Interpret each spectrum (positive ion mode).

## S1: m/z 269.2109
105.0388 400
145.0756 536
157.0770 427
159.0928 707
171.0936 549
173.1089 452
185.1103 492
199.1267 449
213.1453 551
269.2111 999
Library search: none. Formula: undetermined. Retention 5.3 min.

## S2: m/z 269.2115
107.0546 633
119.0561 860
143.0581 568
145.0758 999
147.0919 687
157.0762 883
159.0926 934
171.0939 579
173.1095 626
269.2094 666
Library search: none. Formula: undetermined. Retention 5.9 min.

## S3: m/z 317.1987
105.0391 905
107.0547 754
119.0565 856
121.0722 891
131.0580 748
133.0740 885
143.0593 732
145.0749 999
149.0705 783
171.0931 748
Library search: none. Formula: undetermined. Small ions: 149.0705 C8H9N2O+. Retention 5.7 min.

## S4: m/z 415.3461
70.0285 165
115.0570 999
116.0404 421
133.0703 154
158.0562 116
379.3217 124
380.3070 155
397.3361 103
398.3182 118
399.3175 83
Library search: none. Formula: undetermined. Mass differences fit NH3 to 398.3182, H2O + NH3 to 380.3070. Small ions: 70.0285 C3H4NO+. Retention 5.2 min.

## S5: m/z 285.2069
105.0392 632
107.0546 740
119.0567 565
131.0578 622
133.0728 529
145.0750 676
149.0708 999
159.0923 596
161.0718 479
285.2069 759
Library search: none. Formula: undetermined. Retention 6.4 min.

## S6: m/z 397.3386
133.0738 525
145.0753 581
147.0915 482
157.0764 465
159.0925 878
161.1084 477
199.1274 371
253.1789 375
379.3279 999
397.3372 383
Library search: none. Formula: undetermined. Mass differences fit H2O to 379.3279. Retention 5.5 min.

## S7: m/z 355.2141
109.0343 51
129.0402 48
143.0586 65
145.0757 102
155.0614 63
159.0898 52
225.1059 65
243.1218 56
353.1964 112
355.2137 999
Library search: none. Formula: undetermined. Small ions: 145.0757 C9H9N2+. Retention 6.1 min.

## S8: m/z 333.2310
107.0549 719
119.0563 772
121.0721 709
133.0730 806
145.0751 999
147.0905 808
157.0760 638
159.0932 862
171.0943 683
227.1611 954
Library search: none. Formula: undetermined. Retention 6.1 min.

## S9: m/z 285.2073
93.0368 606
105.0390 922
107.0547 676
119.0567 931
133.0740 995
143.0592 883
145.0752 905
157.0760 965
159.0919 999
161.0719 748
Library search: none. Formula: undetermined. Retention 5.5 min.

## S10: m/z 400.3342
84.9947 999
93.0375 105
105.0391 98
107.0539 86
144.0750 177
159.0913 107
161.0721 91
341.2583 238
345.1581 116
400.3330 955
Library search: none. Formula: undetermined. Retention 5.9 min.

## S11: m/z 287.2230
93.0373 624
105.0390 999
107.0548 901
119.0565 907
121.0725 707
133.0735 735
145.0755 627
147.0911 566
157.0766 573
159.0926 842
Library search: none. Formula: undetermined. Small ions: 145.0755 C9H9N2+. Retention 5.4 min.

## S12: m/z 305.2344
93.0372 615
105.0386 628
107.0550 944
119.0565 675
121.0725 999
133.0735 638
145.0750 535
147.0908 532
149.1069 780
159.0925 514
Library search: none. Formula: undetermined. Small ions: 149.1069 C9H13N2+. Retention 5.3 min.

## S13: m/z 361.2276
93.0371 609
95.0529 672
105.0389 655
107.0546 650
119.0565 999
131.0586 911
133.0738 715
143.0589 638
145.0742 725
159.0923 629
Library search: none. Formula: undetermined. Retention 5.9 min.

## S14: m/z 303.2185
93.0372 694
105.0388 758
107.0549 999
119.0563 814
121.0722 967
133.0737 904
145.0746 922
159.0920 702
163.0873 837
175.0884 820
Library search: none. Formula: undetermined. Retention 6.1 min.

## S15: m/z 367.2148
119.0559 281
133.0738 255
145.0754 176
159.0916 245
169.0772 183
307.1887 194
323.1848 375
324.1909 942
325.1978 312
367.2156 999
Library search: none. Formula: undetermined. Retention 6.4 min.

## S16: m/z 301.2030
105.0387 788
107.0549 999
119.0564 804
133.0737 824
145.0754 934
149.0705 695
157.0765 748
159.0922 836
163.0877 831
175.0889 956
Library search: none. Formula: undetermined. Small ions: 149.0705 C8H9N2O+. Retention 6.2 min.

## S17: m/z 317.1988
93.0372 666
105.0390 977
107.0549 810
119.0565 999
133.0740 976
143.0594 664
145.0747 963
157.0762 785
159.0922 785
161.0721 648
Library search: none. Formula: undetermined. Retention 5.4 min.

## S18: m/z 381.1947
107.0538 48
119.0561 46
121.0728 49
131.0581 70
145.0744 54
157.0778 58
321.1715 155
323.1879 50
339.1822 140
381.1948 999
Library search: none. Ranked ion formulas (unconfirmed): C19H30N2O4P+, score 0.21. Retention 5.9 min.

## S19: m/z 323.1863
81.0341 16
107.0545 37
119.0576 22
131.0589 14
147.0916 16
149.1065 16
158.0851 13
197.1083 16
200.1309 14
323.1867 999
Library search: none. Formula: undetermined. Retention 6.5 min.

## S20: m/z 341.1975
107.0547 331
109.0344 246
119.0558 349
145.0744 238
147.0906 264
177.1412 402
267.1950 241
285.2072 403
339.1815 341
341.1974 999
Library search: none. Formula: undetermined. Retention 5.8 min.

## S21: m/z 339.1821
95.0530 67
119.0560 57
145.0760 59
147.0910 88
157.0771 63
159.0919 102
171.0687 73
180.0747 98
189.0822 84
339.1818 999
Ion formula probably C19H23N4O2+. Retention 5.7 min.

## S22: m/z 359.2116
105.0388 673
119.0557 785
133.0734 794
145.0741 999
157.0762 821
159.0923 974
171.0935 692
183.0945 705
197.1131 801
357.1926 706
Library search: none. Formula: undetermined. Retention 5.8 min.

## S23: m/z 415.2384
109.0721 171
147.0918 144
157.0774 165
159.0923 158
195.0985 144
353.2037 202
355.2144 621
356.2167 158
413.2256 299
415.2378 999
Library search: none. Formula: undetermined. Retention 5.8 min.

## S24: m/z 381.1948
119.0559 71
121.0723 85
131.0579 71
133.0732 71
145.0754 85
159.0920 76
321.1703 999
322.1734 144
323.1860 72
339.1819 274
Ion formula probably C19H22FN8+. This scan alone may not settle the call. (p = 0.67). Retention 5.4 min.
Candidates for C19H21FN8 [M+H]+, with the chance of each: 0.24 Nc1nc(CN2CCN(c3ccccn3)CC2)nc(Nc2ccc(F)cc2)n1; 0.76 none of these
Fragment ions: 145.0754 C9H9N2+; 321.1703 C17H19N7+•

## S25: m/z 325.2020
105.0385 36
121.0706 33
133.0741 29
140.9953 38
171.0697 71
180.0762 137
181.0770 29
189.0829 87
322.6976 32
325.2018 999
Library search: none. Formula: undetermined. Retention 5.6 min.

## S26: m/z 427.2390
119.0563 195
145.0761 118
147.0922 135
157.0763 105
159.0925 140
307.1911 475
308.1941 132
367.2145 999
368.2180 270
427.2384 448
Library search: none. Formula: undetermined. Small ions: 145.0761 C9H9N2+. Retention 5.8 min.

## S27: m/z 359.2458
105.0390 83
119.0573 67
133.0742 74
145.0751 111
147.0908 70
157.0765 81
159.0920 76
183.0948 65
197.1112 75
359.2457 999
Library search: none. Formula: undetermined. Retention 5.7 min.

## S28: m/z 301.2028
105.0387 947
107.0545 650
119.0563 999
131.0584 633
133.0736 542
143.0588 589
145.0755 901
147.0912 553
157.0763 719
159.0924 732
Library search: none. Formula: undetermined. Small ions: 145.0755 C9H9N2+. Retention 5.4 min.

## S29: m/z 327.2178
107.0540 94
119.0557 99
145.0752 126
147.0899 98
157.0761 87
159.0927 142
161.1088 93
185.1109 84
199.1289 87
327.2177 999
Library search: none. Formula: undetermined. Retention 5.3 min.

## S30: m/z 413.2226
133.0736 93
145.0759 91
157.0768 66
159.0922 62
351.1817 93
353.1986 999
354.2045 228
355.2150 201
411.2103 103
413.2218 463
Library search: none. Formula: undetermined. Small ions: 145.0759 C9H9N2+. Retention 5.7 min.

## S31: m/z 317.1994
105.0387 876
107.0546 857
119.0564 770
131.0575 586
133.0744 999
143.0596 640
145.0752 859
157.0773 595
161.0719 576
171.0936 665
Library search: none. Formula: undetermined. Retention 6.4 min.

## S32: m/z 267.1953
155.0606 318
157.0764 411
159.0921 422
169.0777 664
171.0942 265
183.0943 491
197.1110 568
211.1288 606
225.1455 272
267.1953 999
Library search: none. Formula: undetermined. Retention 5.6 min.

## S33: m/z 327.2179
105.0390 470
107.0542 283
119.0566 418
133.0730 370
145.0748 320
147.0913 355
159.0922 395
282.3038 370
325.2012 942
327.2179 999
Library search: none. Formula: undetermined. Retention 5.9 min.

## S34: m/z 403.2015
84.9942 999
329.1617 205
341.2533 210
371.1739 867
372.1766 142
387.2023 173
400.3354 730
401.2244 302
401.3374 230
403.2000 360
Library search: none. Formula: undetermined. Mass differences fit CH4O to 371.1739. Retention 5.8 min.

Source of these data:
Organism or sample type: Sarcophyton glaucum
Acquired on: maXis
Study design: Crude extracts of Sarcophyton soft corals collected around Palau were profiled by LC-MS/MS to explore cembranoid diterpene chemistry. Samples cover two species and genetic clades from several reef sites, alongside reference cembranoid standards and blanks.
Method: C18 reverse phase, ESI positive, maXis
Material: soft coral crude extract
Extract: dichloromethane-methanol (1:1)
Latitude and longitude as deposited: 7.27 N, 134.53 E
Setting: Short Drop-Off
Strain: S. glaucum clade D
Data set: Sarcophyton coral samples from Palau
